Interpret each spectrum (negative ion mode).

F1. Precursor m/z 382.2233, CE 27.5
strong (>30%): 382.223 [precursor]
medium (5-30%): 109.017 [C5H3NO2-•] 250.181 [C15H24NO2-] 264.197 [C16H26NO2-] 278.176 [C16H24NO3-] 292.191 322.202 [C18H28NO4-]
weak (<5%): 151.028 [C7H5NO3-•] 181.014 [C8H5O5-] 220.207 [C15H26N-] 248.201 [C16H26NO-] 277.167 309.193 350.197 [C19H28NO5-]
Annotation: Tentative composition C20H32NO6-. Estimated probability 0.84.

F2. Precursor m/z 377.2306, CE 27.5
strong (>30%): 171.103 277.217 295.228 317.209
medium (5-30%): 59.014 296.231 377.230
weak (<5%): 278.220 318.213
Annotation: Neutral losses: C2H4O2 to 317.209. Small ions: 171.103 C9H15O3-, 59.014 C2H3O2-.

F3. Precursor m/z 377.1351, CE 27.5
strong (>30%): 161.048 [C9H7NO2-•] 205.038 [C10H7NO4-•] 345.109 [C17H17N2O6-]
medium (5-30%): 122.061 [C7H8NO-] 160.040 [C9H6NO2-] 206.042 283.108 [C16H15N2O3-] 301.120 [C16H17N2O4-] 346.112 377.135 [precursor]
weak (<5%): 59.014 110.061 193.038 271.109
Annotation: Likely formula C18H22N2O7 ([M-H]-, ion C18H21N2O7-). Estimated probability 0.75.

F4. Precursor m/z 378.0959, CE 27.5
strong (>30%): 59.014 [C2H3O2-] 342.119 [C15H20NO8-]
medium (5-30%): 71.014 [C3H3O2-] 88.988 [C2HO4-] 89.024 [C3H5O3-] 101.025 [C4H5O3-] 113.024 [C5H5O3-] 119.035 [C4H7O4-] 162.056 [C9H8NO2-] 343.122
weak (<5%): 85.029 93.035 289.072
Annotation: Tentative composition C15H21ClNO8-. Estimated probability 0.76.

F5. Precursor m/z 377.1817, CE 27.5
strong (>30%): 59.014 [C2H3O2-]
Annotation: Likely formula C17H30O9 ([M-H]-, ion C17H29O9-). Estimated probability 0.73.

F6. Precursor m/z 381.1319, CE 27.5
strong (>30%): 59.014 [C2H3O2-] 345.155 [C16H25O8-]
medium (5-30%): 71.014 [C3H3O2-] 73.029 [C3H5O2-] 85.030 [C4H5O2-] 89.024 [C3H5O3-] 101.024 [C4H5O3-] 113.024 [C5H5O3-] 119.035 [C4H7O4-] 346.159
weak (<5%): 83.014 121.102 161.046 183.103
Annotation: Likely formula C16H26O8 ([M+Cl]-, ion C16H26ClO8-). Estimated probability 0.72.

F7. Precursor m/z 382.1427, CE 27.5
strong (>30%): 59.014 [C2H3O2-] 346.165 [C19H24NO5-] 382.142 [precursor]
medium (5-30%): 278.305
Annotation: Likely formula C19H26ClNO5 ([M-H]-, ion C19H25ClNO5-). Estimated probability 0.79.

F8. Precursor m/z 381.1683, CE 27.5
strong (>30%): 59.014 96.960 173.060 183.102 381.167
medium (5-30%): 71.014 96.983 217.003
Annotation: Small ions: 71.014 C3H3O2-, 59.014 C2H3O2-.

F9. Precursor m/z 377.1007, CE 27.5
strong (>30%): 59.014 [C2H3O2-] 71.014 [C3H3O2-] 89.024 [C3H5O3-] 153.092 [C9H13O2-]
medium (5-30%): 85.029 [C4H5O2-] 87.009 [C3H3O3-] 101.024 [C4H5O3-] 113.024 [C5H5O3-] 119.035 [C4H7O4-] 125.025 [C6H5O3-] 179.056 [C6H11O6-] 215.033 [C6H12ClO6-] 215.092 [C10H15O5-] 341.109
Annotation: Tentative composition C16H22ClO8-. Estimated probability 0.51.

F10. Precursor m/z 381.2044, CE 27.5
strong (>30%): 78.959 [O3P-] 152.996 [C3H6O5P-]
medium (5-30%): 96.970 [H2O4P-] 381.203 [precursor]
weak (<5%): 150.980 171.006
Annotation: A weak lead: LPA 14:0, C17H35O7P, [M-H]-. Estimated probability 0.56.

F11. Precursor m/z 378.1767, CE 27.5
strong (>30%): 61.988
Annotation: Tentative composition C16H28NO9-. Estimated probability 0.83.

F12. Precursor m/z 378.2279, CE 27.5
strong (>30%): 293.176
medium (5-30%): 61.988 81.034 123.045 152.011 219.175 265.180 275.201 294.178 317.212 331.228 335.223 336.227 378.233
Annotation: Neutral losses: HNCO to 335.223. Tentative formulas, best first: C21H32NO5- (79% of fragment height). Under C21H32NO5-: fragments: 335.223 C20H31O4-, 317.212 C20H29O3-, 293.176 C17H25O4-, 275.201 C18H27O2-, 265.180 C16H25O3-, 219.175 C15H23O-, 123.045 C7H7O2-, 81.034 C5H5O-.

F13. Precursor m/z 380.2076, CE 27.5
strong (>30%): 301.217 362.197 [C20H28NO5-] 380.208 [precursor]
medium (5-30%): 134.024 [C7H4NO2-] 136.040 [C7H6NO2-] 136.053 [C8H8O2-•] 164.035 [C8H6NO3-] 295.182 306.135 [C16H20NO5-] 318.251 320.151 [C17H22NO5-] 333.207 334.214 346.201
Annotation: Likely formula C20H31NO6 ([M-H]-, ion C20H30NO6-). Estimated probability 0.98.

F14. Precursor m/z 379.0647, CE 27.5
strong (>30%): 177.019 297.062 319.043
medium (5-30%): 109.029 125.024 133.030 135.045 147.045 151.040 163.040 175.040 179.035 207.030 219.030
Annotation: Neutral losses: C2H4O2 to 319.043. Small ions: 125.024 C6H5O3-, 109.029 C6H5O2-.

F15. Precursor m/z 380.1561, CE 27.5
strong (>30%): 146.082 [C6H12NO3-] 380.156 [precursor]
medium (5-30%): 59.014 [C2H3O2-] 71.014 [C3H3O2-] 71.050 [C4H7O-] 89.024 [C3H5O3-] 101.024 [C4H5O3-] 308.135 [C12H22NO8-]
weak (<5%): 85.029 88.040 [C3H6NO2-] 113.024 [C5H5O3-] 119.035 [C4H7O4-] 125.025 [C6H5O3-] 128.072 [C6H10NO2-]
Annotation: Likely CC(C)(COC1OC(CO)C(O)C(O)C1O)C(O)C(=O)NCCC(=O)O or a close isomer (C15H27NO10, [M-H]-). Likely class: Fatty Acyls. Estimated probability 0.71.
Ranked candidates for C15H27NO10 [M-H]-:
- CC(C)(COC1OC(CO)C(O)C(O)C1O)C(O)C(=O)NCCC(=O)O 71%
- something else 29%

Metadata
Source given for the study: Ardisia japonica
Mass spectrometer: Q Exactive
Dataset: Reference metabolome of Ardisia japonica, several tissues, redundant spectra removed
